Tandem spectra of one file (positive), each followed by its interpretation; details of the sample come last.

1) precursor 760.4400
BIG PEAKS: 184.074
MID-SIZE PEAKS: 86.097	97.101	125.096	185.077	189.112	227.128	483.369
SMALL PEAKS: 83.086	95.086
Low-mass fragments fit 97.101 C7H13+, 95.086 C7H11+, 86.097 C5H12N+, 83.086 C6H11+. No formula scored well. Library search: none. tR 314 s.

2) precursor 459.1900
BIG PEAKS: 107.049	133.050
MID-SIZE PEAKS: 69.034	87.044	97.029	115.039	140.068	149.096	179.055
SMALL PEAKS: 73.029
Low-mass fragments fit 149.096 C10H13O+, 115.039 C5H7O3+, 97.029 C5H5O2+, 87.044 C4H7O2+, 73.029 C3H5O2+, 69.034 C4H5O+. No formula scored well. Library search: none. tR 87 s.

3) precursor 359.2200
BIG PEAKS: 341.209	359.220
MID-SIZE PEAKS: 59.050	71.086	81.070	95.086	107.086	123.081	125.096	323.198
Tentative composition C20H32NaO4+. Another ion of the same compound would help confirm this. Confidence 0.87. tR 283 s.
Peaks:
  59.050: C3H7O+
  71.086: C5H11+
  81.070: C6H9+
  95.086: C7H11+
  107.086: C8H11+
  341.209: C20H30NaO3+ (H2O lost)
  359.220: C20H32NaO4+ (precursor)

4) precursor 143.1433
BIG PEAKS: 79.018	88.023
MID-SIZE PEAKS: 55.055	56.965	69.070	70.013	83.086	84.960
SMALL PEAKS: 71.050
C9H19O+; most likely C9H18O as [M+H]+. No structure assigned. Much of the strong signal is not assigned to this ion. tR 189 s.

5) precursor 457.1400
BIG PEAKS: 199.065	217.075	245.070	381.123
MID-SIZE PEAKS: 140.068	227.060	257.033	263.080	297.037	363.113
Candidate ion formulas, none certain: C21H26N2NaO6S+ (score 0.11, explains 98%). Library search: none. tR 59 s.

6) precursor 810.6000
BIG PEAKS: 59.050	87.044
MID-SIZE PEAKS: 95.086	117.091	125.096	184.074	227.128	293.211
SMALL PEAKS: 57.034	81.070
Likely the lipid PC 38:4 (C46H84NO8P, [M+H]+). Confidence 0.88. tR 394 s.
Peaks:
  57.034: C3H5O+
  59.050: C3H7O+
  81.070: C6H9+
  87.044: C4H7O2+
  95.086: C7H11+
  117.091: C6H13O2+
  184.074: C5H15NO4P+
  227.128: C12H19O4+
  293.211: C18H29O3+

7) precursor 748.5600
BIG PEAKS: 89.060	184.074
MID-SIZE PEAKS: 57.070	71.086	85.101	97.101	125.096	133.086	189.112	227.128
Low-mass fragments fit 97.101 C7H13+, 89.060 C4H9O2+, 85.101 C6H13+, 71.086 C5H11+, 57.070 C4H9+. No formula scored well. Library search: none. tR 310 s.

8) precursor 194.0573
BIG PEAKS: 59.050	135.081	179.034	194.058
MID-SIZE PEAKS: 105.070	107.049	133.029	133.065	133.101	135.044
Likely calcium adduct ion: CaC5H13N3ONa+. Confidence 0.57. tR 108 s.

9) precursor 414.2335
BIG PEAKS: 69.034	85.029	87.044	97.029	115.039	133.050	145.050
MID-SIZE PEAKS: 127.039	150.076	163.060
Tentatively hexyl 6-O-pentopyranosylhexopyranoside, CCCCCCOC1OC(COC2OCC(O)C(O)C2O)C(O)C(O)C1O or a related isomer (C17H32O10, [M+NH4]+). Confidence 0.53. tR 153 s.
Chance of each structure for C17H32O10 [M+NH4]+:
  42% hexyl 6-O-pentopyranosylhexopyranoside, CCCCCCOC1OC(COC2OCC(O)C(O)C2O)C(O)C(O)C1O
  9% 1-Hexanol arabinosylglucoside, CCCCCCOC1OC(COC2OC(CO)C(O)C2O)C(O)C(O)C1O
  49% other
Peaks:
  69.034: C4H5O+
  85.029: C4H5O2+
  87.044: C4H7O2+
  97.029: C5H5O2+
  115.039: C5H7O3+
  127.039: C6H7O3+
  133.050: C5H9O4+
  145.050: C6H9O4+
  150.076: C5H12NO4+
  163.060: C6H11O5+

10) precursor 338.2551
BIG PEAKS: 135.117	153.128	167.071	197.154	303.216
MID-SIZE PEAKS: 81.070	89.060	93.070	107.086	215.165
Tentative composition C16H36NO6+. Confidence 0.53. tR 218 s.
Peaks:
  81.070: C6H9+
  89.060: C4H9O2+
  93.070: C7H9+
  107.086: C8H11+
  135.117: C10H15+
  153.128: C10H17O+
  167.071: C9H11O3+
  303.216: C16H31O5+ (H2O + NH3 lost)

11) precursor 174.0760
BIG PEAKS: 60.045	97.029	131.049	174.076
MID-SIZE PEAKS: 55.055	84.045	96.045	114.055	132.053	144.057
The ion is C7H12NO4+. Confidence 1.00. tR 130 s.
Peaks:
  55.055: C4H7+
  60.045: C2H6NO+
  84.045: C4H6NO+ (C3H6O3 lost)
  96.045: C5H6NO+ (C2H6O3 lost)
  97.029: C5H5O2+ (C2H7NO2 lost)
  114.055: C5H8NO2+ (C2H4O2 lost)
  174.076: C7H12NO4+ (precursor)

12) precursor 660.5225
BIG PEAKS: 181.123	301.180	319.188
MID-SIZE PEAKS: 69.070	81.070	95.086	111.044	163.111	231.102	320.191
Tentative composition C40H70NO6+. Another ion of the same compound would help confirm this. Confidence 0.54. tR 396 s.
Peaks:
  69.070: C5H9+
  81.070: C6H9+
  95.086: C7H11+
  111.044: C6H7O2+
  163.111: C11H15O+
  181.123: C11H17O2+
  231.102: C14H15O3+
  301.180: C19H25O3+

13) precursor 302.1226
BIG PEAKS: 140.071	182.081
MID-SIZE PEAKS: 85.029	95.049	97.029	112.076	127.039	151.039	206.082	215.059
C13H20NO7+; most likely C13H19NO7 as [M+H]+. No structure assigned. Confidence 0.84. tR 69 s.
Chance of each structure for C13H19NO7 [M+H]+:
  39% CCC1=C(C)C(=O)N(C2OC(CO)C(O)C(O)C2O)C1=O
  61% other
Peaks:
  85.029: C4H5O2+
  95.049: C6H7O+
  97.029: C5H5O2+
  112.076: C6H10NO+
  127.039: C6H7O3+
  140.071: C7H10NO2+
  151.039: C8H7O3+
  182.081: C9H12NO3+
  206.082: C11H12NO3+ (C2H8O4 lost)

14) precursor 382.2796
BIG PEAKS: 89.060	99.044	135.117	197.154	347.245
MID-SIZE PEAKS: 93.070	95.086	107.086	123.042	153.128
Tentative composition C18H40NO7+. Another ion of the same compound would help confirm this. Confidence 0.57. tR 222 s.
Peaks:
  89.060: C4H9O2+
  93.070: C7H9+
  95.086: C7H11+
  99.044: C5H7O2+
  107.086: C8H11+
  135.117: C10H15+
  153.128: C10H17O+
  197.154: C12H21O2+
  347.245: C18H35O6+ (H2O + NH3 lost)

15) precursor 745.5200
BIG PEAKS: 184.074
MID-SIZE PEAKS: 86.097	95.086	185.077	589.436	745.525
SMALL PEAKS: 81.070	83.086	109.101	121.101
Low-mass fragments fit 109.101 C8H13+, 95.086 C7H11+, 86.097 C5H12N+, 83.086 C6H11+, 81.070 C6H9+. No formula scored well. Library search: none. tR 400 s.

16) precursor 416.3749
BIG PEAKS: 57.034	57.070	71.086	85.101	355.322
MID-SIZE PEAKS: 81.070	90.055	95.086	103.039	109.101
Tentative composition C24H50NO4+. Confidence 0.89. tR 326 s.
Peaks:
  57.034: C3H5O+
  57.070: C4H9+
  71.086: C5H11+
  81.070: C6H9+
  85.101: C6H13+
  95.086: C7H11+
  103.039: C4H7O3+
  109.101: C8H13+
  355.322: C22H43O3+ (C2H7NO lost)

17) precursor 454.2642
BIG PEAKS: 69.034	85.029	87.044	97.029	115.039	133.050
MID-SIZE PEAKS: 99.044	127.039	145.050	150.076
C20H40NO10+; most likely C20H36O10 as [M+NH4]+. No structure assigned. A better scan would help confirm this. Confidence 0.83. tR 204 s.
Peaks:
  69.034: C4H5O+
  85.029: C4H5O2+
  87.044: C4H7O2+
  97.029: C5H5O2+
  99.044: C5H7O2+
  115.039: C5H7O3+
  127.039: C6H7O3+
  133.050: C5H9O4+
  145.050: C6H9O4+
  150.076: C5H12NO4+

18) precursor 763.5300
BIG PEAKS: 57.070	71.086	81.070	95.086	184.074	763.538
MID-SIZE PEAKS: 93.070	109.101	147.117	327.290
Low-mass fragments fit 147.117 C11H15+, 109.101 C8H13+, 95.086 C7H11+, 93.070 C7H9+, 81.070 C6H9+, 71.086 C5H11+, 57.070 C4H9+. No formula scored well. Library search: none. tR 406 s.

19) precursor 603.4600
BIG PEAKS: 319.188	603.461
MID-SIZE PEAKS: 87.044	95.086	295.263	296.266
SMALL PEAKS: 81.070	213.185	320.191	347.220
Tentative composition C35H64NaO6+. This spectrum alone may not be enough to confirm it. Confidence 0.54. tR 405 s.
Peaks:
  81.070: C6H9+
  87.044: C4H7O2+
  95.086: C7H11+
  213.185: C13H25O2+
  319.188: C17H28NaO4+
  347.220: C19H32NaO4+
  603.461: C35H64NaO6+ (precursor)

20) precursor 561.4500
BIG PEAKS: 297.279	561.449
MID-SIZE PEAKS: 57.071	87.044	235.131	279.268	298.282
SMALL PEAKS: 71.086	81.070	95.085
Tentative composition C33H62NaO5+. tR 440 s.
Peaks:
  57.071: C4H9+
  71.086: C5H11+
  81.070: C6H9+
  87.044: C4H7O2+
  95.085: C7H11+
  235.131: C12H20NaO3+
  279.268: C19H35O+
  297.279: C19H37O2+
  561.449: C33H62NaO5+ (precursor)

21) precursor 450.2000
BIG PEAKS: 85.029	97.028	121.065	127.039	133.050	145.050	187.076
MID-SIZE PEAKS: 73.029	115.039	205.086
Tentatively OCC1OC(OCCc2ccc(O)cc2)C(OC2OCC(O)C(O)C2O)C(O)C1O or a related isomer (C19H28O11, [M+NH4]+). Confidence 0.52. tR 87 s.
Chance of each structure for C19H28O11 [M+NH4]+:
  29% OCC1OC(OCCc2ccc(O)cc2)C(OC2OCC(O)C(O)C2O)C(O)C1O
  9% OCCc1ccc(OC2OC(COC3OCC(O)C(O)C3O)C(O)C(O)C2O)cc1
  8% Oc1ccc(CCOC2OC(COC3OCC(O)C(O)C3O)C(O)C(O)C2O)cc1
  3% Darendoside A, OCC1OC(OCCc2ccc(O)cc2)C(OC2OCC(O)(CO)C2O)C(O)C1O
  51% other
Peaks:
  73.029: C3H5O2+
  85.029: C4H5O2+
  97.028: C5H5O2+
  115.039: C5H7O3+
  121.065: C8H9O+
  127.039: C6H7O3+
  133.050: C5H9O4+
  145.050: C6H9O4+
  187.076: C12H11O2+
  205.086: C12H13O3+

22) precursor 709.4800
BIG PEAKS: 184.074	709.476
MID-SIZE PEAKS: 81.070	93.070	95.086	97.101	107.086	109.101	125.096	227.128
Low-mass fragments fit 109.101 C8H13+, 107.086 C8H11+, 97.101 C7H13+, 95.086 C7H11+, 93.070 C7H9+, 81.070 C6H9+. No formula scored well. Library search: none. tR 309 s.

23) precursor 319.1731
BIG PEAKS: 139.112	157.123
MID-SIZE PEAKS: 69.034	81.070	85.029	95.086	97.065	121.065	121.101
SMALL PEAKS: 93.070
C15H27O7+; most likely C15H26O7 as [M+H]+. No structure assigned. Confidence 0.80. tR 90 s.
Peaks:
  69.034: C4H5O+
  81.070: C6H9+
  85.029: C4H5O2+
  93.070: C7H9+
  95.086: C7H11+
  97.065: C6H9O+
  121.065: C8H9O+
  139.112: C9H15O+
  157.123: C9H17O2+

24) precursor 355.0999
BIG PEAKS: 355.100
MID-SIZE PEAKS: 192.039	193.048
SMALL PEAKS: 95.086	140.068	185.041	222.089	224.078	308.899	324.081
Tentatively Leonuriside A, COc1cc(O)cc(OC)c1OC1OC(CO)C(O)C(O)C1O or a related isomer (C14H20O9, [M+Na]+). Likely class: Organooxygen compounds. Confidence 0.52. tR 39 s.
Chance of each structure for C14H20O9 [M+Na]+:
  32% Leonuriside A, COc1cc(O)cc(OC)c1OC1OC(CO)C(O)C(O)C1O
  16% Koaburaside, COc1cc(OC2OC(CO)C(O)C(O)C2O)cc(OC)c1O
  52% other
Peaks:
  95.086: C7H11+
  185.041: C6H10NaO5+
  192.039: C8H9NaO4+•
  193.048: C8H10NaO4+
  324.081: C13H17NaO8+•
  355.100: C14H20NaO9+ (precursor)

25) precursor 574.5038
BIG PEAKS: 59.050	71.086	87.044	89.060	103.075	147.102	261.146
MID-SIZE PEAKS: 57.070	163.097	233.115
Low-mass fragments fit 89.060 C4H9O2+, 87.044 C4H7O2+, 71.086 C5H11+, 59.050 C3H7O+, 57.070 C4H9+. Candidate ion formulas, none certain: C33H68NO6+ (score 0.46, explains 76%). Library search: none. tR 426 s.

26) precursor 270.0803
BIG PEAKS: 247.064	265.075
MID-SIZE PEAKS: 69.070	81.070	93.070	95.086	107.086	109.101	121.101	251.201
Low-mass fragments fit 109.101 C8H13+, 107.086 C8H11+, 95.086 C7H11+, 93.070 C7H9+, 81.070 C6H9+, 69.070 C5H9+. No formula scored well. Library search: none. tR 250 s.

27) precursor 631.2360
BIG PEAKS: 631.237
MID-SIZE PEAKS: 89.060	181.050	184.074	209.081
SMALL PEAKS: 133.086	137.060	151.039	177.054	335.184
Low-mass fragments fit 89.060 C4H9O2+. Candidate ion formulas, none certain: C30H40NaO13+ (score 0.23, explains 94%). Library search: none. tR 168 s.

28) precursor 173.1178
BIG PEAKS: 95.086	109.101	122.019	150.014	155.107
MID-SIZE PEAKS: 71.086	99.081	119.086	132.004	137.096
C9H17O3+; most likely C9H16O3 as [M+H]+. No structure assigned. Confidence 0.97. tR 208 s.
Peaks:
  71.086: C5H11+
  95.086: C7H11+ (C2H6O3 lost)
  99.081: C6H11O+ (C3H6O2 lost)
  109.101: C8H13+ (CH2O2 + H2O lost)
  119.086: C9H11+ (3 H2O lost)
  137.096: C9H13O+ (2 H2O lost)
  155.107: C9H15O2+ (H2O lost)

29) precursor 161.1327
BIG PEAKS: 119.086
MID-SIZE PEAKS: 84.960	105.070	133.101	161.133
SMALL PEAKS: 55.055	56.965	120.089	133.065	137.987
The ion is C12H17+. A better scan would help confirm this. Confidence 0.96. tR 119 s.
Peaks:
  55.055: C4H7+
  105.070: C8H9+ (C4H8 lost)
  119.086: C9H11+ (C3H6 lost)
  161.133: C12H17+ (precursor)

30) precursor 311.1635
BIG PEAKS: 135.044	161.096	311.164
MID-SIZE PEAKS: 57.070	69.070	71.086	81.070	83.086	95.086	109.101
Tentatively Avobenzone, COc1ccc(C(=O)CC(=O)c2ccc(C(C)(C)C)cc2)cc1 (C20H22O3, [M+H]+). Confidence 0.53. tR 338 s.
Chance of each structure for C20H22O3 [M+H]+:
  53% Avobenzone, COc1ccc(C(=O)CC(=O)c2ccc(C(C)(C)C)cc2)cc1
  47% other
Peaks:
  57.070: C4H9+
  69.070: C5H9+
  71.086: C5H11+
  81.070: C6H9+
  83.086: C6H11+
  95.086: C7H11+
  109.101: C8H13+
  135.044: C8H7O2+
  161.096: C11H13O+
  311.164: C20H23O3+ (precursor)

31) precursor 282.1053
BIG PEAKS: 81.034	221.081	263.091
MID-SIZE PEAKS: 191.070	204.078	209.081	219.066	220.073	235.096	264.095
Tentative composition C14H17O6+. The selected precursor is its M+1 isotope peak. Confidence 0.90. tR 108 s.

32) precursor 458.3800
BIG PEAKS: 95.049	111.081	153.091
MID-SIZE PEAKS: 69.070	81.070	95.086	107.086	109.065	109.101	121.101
Tentative composition C24H53NNaO5+. Another ion of the same compound would help confirm this. Confidence 0.74. tR 356 s.
Peaks:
  69.070: C5H9+
  81.070: C6H9+
  95.049: C6H7O+
  95.086: C7H11+
  107.086: C8H11+
  109.065: C7H9O+
  109.101: C8H13+
  111.081: C7H11O+
  153.091: C9H13O2+

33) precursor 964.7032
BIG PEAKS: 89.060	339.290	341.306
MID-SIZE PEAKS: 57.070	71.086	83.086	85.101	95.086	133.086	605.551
C48H100NO17+; most likely C48H96O17 as [M+NH4]+. No structure assigned. The selected precursor is its M+2 isotope peak. Confidence 0.77. tR 351 s.

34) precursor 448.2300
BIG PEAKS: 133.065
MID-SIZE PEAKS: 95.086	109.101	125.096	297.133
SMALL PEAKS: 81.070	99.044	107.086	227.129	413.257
Low-mass fragments fit 109.101 C8H13+, 107.086 C8H11+, 99.044 C5H7O2+, 95.086 C7H11+, 81.070 C6H9+. Candidate ion formulas, none certain: C19H34N3O9+ (score 0.18, explains 91%). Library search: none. tR 277 s.

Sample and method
Sample origin: Homo sapiens
Instrument: Q Exactive
Preparation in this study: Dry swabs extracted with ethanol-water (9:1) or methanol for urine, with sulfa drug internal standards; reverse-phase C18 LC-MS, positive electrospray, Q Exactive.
Clinical group: healthy
Extract: ethanol-water (9:1)
Method: C18 positive ESI, Q Exactive
Material: nasal cavity
Study: Amerindians UrbanizationGradient
MassIVE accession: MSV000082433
